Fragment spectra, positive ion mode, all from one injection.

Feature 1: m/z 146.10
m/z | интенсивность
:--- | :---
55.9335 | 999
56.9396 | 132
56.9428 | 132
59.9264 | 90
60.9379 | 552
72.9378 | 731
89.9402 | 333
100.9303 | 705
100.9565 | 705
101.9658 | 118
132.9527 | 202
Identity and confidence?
Reads as inorganic or metal-containing ion. tR 9.6 min.

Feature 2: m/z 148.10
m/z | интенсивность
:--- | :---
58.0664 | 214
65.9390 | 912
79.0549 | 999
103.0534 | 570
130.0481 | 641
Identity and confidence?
Reads as inorganic or metal-containing ion. A better scan would help confirm this. tR 9.6 min.

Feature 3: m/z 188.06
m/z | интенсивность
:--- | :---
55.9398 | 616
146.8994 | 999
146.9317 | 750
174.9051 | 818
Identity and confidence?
Reads as inorganic or metal-containing ion. A better scan would help confirm this. tR 9.6 min.

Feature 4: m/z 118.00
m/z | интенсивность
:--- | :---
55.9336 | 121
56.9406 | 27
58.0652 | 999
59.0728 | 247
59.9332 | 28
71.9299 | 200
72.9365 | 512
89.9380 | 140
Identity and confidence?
Reads as inorganic or metal-containing ion. tR 9.6 min.

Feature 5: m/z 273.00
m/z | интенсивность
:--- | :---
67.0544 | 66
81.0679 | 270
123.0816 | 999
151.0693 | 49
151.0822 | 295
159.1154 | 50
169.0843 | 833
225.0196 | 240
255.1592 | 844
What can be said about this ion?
Reads as inorganic or metal-containing ion. A better scan would help confirm this. tR 9.6 min.

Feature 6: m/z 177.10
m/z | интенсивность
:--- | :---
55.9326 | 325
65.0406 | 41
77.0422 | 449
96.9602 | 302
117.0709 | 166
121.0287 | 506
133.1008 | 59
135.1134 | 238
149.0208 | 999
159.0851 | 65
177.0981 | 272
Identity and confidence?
Reads as inorganic or metal-containing ion. A better scan would help confirm this. tR 9.6 min.

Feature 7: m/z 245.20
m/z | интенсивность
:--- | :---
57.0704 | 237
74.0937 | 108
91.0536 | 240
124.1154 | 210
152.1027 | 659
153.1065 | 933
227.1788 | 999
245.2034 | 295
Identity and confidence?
Reads as inorganic or metal-containing ion. A better scan would help confirm this. tR 9.6 min.

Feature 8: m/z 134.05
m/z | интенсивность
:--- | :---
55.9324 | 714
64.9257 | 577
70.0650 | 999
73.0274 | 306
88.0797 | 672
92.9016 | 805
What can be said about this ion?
Reads as inorganic or metal-containing ion. A better scan would help confirm this. tR 9.6 min.

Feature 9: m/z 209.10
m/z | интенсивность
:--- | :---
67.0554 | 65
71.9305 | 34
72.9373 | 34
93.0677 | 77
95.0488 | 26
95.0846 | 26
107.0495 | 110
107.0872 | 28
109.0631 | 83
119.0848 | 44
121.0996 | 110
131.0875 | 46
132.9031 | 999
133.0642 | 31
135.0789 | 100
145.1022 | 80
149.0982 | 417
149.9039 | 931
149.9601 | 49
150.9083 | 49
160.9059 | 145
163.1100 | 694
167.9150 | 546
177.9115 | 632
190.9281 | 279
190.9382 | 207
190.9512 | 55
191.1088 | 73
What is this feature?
Reads as inorganic or metal-containing ion. tR 9.6 min.

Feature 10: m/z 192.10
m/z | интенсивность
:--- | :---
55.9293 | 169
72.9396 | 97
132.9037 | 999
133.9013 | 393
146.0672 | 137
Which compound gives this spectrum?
Reads as inorganic or metal-containing ion. A better scan would help confirm this. tR 9.6 min.

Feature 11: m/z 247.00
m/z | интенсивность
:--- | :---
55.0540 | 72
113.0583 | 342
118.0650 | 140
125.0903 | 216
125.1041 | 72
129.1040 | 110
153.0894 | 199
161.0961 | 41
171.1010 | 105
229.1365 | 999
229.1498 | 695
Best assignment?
By mass alone: 55.0540 C4H7+. tR 9.6 min.

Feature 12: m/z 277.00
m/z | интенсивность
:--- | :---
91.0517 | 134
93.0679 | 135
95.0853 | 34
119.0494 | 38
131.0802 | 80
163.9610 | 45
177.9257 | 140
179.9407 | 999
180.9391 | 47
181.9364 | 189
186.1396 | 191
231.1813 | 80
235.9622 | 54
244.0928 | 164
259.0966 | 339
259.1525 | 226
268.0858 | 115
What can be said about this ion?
Reads as inorganic or metal-containing ion. A better scan would help confirm this. tR 9.6 min.

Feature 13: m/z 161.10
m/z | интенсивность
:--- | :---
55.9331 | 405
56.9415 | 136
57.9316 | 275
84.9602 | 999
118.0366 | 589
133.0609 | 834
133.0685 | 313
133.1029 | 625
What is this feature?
Reads as inorganic or metal-containing ion. A better scan would help confirm this. tR 9.6 min.

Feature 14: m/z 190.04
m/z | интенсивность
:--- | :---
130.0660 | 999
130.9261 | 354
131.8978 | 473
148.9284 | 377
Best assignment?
Reads as inorganic or metal-containing ion. A better scan would help confirm this. tR 9.6 min.

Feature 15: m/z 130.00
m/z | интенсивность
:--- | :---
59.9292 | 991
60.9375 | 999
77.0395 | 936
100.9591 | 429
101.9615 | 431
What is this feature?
Reads as inorganic or metal-containing ion. A better scan would help confirm this. tR 9.6 min.

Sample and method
Sample origin: Mus musculus
MS platform: ABI Sciex 5600 TripleTOF
Study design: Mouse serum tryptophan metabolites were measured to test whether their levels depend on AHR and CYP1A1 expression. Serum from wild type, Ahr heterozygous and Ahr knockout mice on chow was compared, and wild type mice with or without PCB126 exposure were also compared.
Sample metadata: material: serum; genotype: wild type; treatment: none (chow diet); chromatography: Reversed phase; ACQUITY UPLC BEH C18 (100 x 2.1mm,1.7um)
Project: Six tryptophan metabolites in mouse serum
